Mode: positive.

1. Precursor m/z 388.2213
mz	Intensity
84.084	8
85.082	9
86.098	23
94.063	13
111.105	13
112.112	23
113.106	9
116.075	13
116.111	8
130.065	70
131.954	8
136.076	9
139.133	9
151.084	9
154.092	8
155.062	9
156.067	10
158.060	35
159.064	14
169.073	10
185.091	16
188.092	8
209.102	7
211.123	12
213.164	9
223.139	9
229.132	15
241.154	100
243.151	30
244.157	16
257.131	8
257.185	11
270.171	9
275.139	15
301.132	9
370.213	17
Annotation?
Best ion formula, uncertain: C21H30N3O4+. This scan alone may not settle the call. Confidence 0.74. tR 5.0 min.
Annotated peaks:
- 370.213 C21H28N3O3+ (H2O lost)
- 275.139 C15H19N2O3+
- 270.171 C14H24NO4+
- 257.185 C13H25N2O3+
- 243.151 C15H19N2O+
- 241.154 C12H21N2O3+
- 213.164 C16H21+
- 211.123 C14H15N2+
- 188.092 C8H14NO4+
- 185.091 C8H13N2O3+
- 158.060 C10H8NO+
- 156.067 C7H10NO3+
- 155.062 C10H7N2+
- 136.076 C8H10NO+
- 130.065 C9H8N+
- 113.106 C6H13N2+
- 112.112 C7H14N+
- 86.098 C5H12N+

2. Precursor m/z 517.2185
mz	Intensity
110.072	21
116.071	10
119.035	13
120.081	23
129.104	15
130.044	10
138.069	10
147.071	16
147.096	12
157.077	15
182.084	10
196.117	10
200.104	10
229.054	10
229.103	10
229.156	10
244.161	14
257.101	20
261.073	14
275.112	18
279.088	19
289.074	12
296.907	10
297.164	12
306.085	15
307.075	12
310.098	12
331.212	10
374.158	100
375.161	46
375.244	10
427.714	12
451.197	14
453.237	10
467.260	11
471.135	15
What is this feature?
Low-mass fragments fit 129.104 C6H13N2O+, 116.071 C5H10NO2+. tR 5.0 min.

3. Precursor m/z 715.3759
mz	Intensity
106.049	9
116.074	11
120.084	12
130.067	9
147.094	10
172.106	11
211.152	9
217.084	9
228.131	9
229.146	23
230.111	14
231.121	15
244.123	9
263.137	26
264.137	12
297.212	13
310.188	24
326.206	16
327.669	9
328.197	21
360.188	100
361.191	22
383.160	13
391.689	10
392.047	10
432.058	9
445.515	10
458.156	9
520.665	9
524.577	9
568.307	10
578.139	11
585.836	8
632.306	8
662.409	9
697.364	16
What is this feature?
Neutral losses: H2O to 697.364. Low-mass fragments fit 106.049 C3H8NO3+. tR 5.0 min.

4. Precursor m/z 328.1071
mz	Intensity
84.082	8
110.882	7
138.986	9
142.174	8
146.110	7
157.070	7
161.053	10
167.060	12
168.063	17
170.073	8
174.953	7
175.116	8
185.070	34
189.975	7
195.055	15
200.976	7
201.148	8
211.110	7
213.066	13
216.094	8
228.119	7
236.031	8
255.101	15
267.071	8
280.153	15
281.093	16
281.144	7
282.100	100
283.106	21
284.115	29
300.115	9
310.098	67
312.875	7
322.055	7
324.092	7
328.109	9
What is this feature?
Likely formula C20H13N3O2 ([M+H]+, ion C20H14N3O2+). Confidence 0.85. tR 5.0 min.
Structure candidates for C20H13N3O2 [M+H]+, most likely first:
- Bisindolylmaleimide, O=C1N=C(O)C(c2c[nH]c3ccccc23)=C1c1c[nH]c2ccccc12 0.46
- 1-(1H-indol-3-yl)-9H-pyrido[3,4-b]indole-3-carboxylic acid, O=C(O)c1cc2c([nH]c3ccccc32)c(-c2c[nH]c3ccccc23)n1 0.03
- not listed 0.51
Annotated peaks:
- 328.109 C20H14N3O2+ (precursor)
- 310.098 C20H12N3O+ (H2O lost)
- 300.115 C19H14N3O+ (CO lost)
- 282.100 C19H12N3+ (CH2O2 lost)
- 213.066 C12H9N2O2+
- 195.055 C12H7N2O+
- 185.070 C11H9N2O+
- 167.060 C11H7N2+

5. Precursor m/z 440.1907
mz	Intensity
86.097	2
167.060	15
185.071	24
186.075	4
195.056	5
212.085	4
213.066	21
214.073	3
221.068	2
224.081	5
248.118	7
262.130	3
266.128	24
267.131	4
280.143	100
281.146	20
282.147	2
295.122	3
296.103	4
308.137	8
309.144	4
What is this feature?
Likely formula C22H25N5O5 ([M+H]+, ion C22H26N5O5+). Confidence 0.77. tR 5.1 min.
Structure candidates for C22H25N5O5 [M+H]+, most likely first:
- CC(C)CC(NC(=O)c1cc2c(cn1)[nH]c1ccccc12)C(=O)NC(CC(N)=O)C(=O)O (in silico) 0.18
- not listed 0.82
Annotated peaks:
- 266.128 C16H16N3O+
- 248.118 C16H14N3+
- 224.081 C13H10N3O+
- 213.066 C12H9N2O2+
- 195.056 C12H7N2O+
- 185.071 C11H9N2O+
- 167.060 C11H7N2+

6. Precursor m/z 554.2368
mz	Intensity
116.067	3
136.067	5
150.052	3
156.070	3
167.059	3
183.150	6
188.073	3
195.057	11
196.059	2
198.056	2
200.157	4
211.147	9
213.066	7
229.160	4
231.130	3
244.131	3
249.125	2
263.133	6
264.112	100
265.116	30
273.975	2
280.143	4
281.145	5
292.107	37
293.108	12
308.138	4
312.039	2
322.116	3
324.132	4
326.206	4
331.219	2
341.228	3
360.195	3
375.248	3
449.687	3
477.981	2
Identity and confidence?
Best ion formula, uncertain: C31H32N5O5+. Confidence 0.53. tR 5.1 min.
Annotated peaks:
- 263.133 C9H19N4O5+
- 229.160 C16H21O+
- 213.066 C12H9N2O2+
- 211.147 C16H19+
- 195.057 C12H7N2O+
- 183.150 C10H19N2O+

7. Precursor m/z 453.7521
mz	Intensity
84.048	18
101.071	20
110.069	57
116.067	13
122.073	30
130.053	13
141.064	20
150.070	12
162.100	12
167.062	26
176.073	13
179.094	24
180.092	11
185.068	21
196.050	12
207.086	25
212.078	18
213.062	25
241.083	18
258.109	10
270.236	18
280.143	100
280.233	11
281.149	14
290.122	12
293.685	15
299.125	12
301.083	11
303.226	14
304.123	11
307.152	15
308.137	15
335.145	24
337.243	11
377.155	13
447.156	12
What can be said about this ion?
Low-mass fragments fit 101.071 C4H9N2O+. tR 5.1 min.

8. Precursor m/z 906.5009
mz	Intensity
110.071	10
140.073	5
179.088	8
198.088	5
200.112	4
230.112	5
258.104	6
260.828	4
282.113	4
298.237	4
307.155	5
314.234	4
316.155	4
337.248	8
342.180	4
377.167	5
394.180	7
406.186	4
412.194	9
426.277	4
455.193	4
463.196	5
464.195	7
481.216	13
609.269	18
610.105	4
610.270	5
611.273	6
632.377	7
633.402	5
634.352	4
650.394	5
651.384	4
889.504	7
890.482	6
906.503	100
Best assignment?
Best ion formula, uncertain: C41H68N11O12+. Confidence 0.57. tR 5.1 min.
Structure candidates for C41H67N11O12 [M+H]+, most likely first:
- CC(C)CCCCCCCCCC(=O)NC(C(=O)NCC(=O)NC(C)C(=O)NC1COC(=O)C(CCC(N)=O)NC(=O)C(CCC(N)=O)NC(=O)C(Cc2cnc[nH]2)NC1=O)C(C)O 0.18
- Kurstakin 4, CC(C)CCCCCCCCCC(=O)NC(C(=O)NCC(=O)NC(C)C(=O)NC1COC(=O)C(CCC(N)=O)NC(=O)C(CCC(N)=O)NC(=O)C(Cc2ncc[nH]2)NC1=O)C(C)O 0.11
- not listed 0.71
Annotated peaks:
- 906.503 C41H68N11O12+ (precursor)
- 890.482 C40H64N11O12+ (CH4 lost)
- 198.088 C8H12N3O3+
- 110.071 C5H8N3+

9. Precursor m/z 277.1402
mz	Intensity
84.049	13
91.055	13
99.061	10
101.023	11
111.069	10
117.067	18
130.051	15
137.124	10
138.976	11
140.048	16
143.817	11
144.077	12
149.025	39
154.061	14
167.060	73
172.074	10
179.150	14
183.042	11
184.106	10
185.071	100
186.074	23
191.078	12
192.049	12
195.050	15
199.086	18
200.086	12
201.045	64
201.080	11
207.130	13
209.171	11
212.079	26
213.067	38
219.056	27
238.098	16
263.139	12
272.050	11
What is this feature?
Best ion formula, uncertain: C14H22NaO4+. Another ion of the same compound would help confirm this. Some main peaks are unassigned, so the spectrum may be mixed. tR 5.1 min.

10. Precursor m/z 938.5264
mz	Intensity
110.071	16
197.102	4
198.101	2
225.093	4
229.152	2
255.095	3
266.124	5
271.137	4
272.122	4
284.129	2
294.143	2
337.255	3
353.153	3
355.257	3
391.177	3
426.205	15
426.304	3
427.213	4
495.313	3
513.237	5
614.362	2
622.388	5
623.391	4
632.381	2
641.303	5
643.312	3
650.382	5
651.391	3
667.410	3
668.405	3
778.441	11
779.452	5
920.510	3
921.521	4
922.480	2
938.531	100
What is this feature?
Likely formula C42H71N11O13 ([M+H]+, ion C42H72N11O13+). Likely class: Polypeptides. Confidence 0.80. tR 5.2 min.
Structure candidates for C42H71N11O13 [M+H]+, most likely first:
- CCCCCCCCCCCCCC(=O)NC(CO)C(=O)NCC(=O)NC(C)C(=O)NC(CO)C(=O)NC(Cc1cnc[nH]1)C(=O)NC(CCC(N)=O)C(=O)NC(CCC(N)=O)C(=O)OC (in silico) 0.10
- not listed 0.90
Annotated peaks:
- 938.531 C42H72N11O13+ (precursor)
- 920.510 C42H70N11O12+ (H2O lost)
- 198.101 C12H12N3+
- 110.071 C5H8N3+

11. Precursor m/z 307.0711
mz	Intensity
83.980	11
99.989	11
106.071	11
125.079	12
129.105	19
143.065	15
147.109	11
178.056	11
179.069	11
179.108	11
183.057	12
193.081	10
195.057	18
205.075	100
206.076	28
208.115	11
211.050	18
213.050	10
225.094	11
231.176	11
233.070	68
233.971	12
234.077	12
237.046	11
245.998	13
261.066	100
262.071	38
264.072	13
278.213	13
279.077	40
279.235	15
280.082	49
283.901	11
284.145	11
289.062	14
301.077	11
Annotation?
Likely formula C17H10N2O4 ([M+H]+, ion C17H11N2O4+). Confidence 0.77. tR 5.2 min.
Structure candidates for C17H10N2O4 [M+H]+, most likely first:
- 2,3-bis(furan-2-yl)quinoxaline-6-carboxylic acid, O=C(O)c1ccc2nc(-c3ccco3)c(-c3ccco3)nc2c1 0.18
- 2-(2-hydroxy-1H-indol-3-yl)-3-oxoindole-5-carboxylic acid, O=C(O)c1ccc2c(c1)C(=O)C(c1c(O)[nH]c3ccccc13)=N2 0.06
- 2-(2-hydroxy-1H-indol-3-yl)-3-oxoindole-6-carboxylic acid, O=C(O)c1ccc2c(c1)N=C(c1c(O)[nH]c3ccccc13)C2=O 0.05
- not listed 0.71
Annotated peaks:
- 289.062 C17H9N2O3+ (H2O lost)
- 279.077 C16H11N2O3+ (CO lost)
- 261.066 C16H9N2O2+ (CH2O2 lost)
- 233.070 C15H9N2O+ (C2H2O3 lost)
- 211.050 C12H7N2O2+ (C5H4O2 lost)
- 205.075 C14H9N2+
- 195.057 C12H7N2O+
- 183.057 C11H7N2O+

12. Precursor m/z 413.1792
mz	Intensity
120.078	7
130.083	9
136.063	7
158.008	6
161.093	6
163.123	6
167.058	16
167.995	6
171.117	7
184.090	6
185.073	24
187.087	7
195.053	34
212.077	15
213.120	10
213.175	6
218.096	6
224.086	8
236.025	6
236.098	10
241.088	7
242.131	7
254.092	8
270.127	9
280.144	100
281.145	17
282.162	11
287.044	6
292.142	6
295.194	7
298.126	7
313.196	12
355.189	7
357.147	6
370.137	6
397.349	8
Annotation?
Likely formula C21H24N4O5 ([M+H]+, ion C21H25N4O5+). This scan alone may not settle the call. Confidence 0.72. tR 5.2 min.
Annotated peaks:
- 370.137 C19H20N3O5+ (C2H5N lost)
- 357.147 C19H21N2O5+ (C2H4N2 lost)
- 295.194 C18H23N4+
- 287.044 C12H7N4O5+
- 282.162 C17H20N3O+
- 280.144 C17H18N3O+
- 254.092 C14H12N3O2+
- 242.131 C14H16N3O+
- 241.088 C15H13O3+
- 218.096 C16H12N+
- 213.120 C5H17N4O5+
- 187.087 C11H11N2O+
- 185.073 C11H9N2O+
- 171.117 C13H15+
- 163.123 C10H15N2+
- 161.093 C6H13N2O3+
- 158.008 C5H4NO5+
- 120.078 C3H10N3O2+

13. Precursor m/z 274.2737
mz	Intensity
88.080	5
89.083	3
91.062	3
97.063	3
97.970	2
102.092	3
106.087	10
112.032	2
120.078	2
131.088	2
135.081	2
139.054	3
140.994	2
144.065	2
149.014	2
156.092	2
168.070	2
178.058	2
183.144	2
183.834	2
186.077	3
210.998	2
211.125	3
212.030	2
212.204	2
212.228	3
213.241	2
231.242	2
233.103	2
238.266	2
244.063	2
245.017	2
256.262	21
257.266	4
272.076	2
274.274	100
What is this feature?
Best ion formula, uncertain: C16H36NO2+. tR 5.3 min.

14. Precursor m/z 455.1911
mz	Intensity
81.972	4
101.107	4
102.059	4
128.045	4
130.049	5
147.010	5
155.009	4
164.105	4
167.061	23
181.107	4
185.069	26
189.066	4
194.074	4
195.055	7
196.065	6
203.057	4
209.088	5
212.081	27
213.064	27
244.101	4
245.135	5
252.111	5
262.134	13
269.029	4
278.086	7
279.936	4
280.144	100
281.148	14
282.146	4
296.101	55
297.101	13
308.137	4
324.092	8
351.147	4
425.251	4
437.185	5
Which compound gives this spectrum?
Best ion formula, uncertain: C23H27N4O6+. Confidence 0.53. tR 5.3 min.
Annotated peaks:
- 437.185 C23H25N4O5+ (H2O lost)
- 296.101 C16H14N3O3+
- 280.144 C17H18N3O+
- 262.134 C17H16N3+
- 245.135 C19H17+
- 212.081 C12H10N3O+
- 209.088 C5H13N4O5+
- 195.055 C12H7N2O+
- 185.069 C11H9N2O+
- 167.061 C11H7N2+
- 101.107 C5H13N2+

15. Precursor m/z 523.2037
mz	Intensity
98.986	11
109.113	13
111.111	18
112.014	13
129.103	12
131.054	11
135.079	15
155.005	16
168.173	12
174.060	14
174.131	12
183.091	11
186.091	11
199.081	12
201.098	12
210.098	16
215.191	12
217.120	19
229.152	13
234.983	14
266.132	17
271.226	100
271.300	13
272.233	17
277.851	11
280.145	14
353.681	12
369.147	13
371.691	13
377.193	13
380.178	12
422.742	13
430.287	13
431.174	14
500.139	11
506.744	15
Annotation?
Formula candidates: C26H32N2NaO8+ 0.11. Low-mass fragments fit 168.173 C11H22N+. tR 5.4 min.

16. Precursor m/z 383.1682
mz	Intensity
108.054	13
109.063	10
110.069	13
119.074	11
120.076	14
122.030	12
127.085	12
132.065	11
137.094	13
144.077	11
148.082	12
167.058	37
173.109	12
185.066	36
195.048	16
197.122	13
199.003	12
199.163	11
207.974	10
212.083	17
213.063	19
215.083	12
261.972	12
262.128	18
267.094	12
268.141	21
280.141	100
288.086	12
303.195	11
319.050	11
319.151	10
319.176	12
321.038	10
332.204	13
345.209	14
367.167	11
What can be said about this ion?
Neutral losses: CH2O2 + H2O to 319.151. Low-mass fragments fit 132.065 C5H10NO3+. tR 5.5 min.

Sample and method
Source given for the study: environmental samples
Instrument: maXis
Preparation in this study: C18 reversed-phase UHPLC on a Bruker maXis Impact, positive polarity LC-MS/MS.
Setting: cave
Material: bacterial isolate
Title: Cave Bacteria Metabolic Profiling
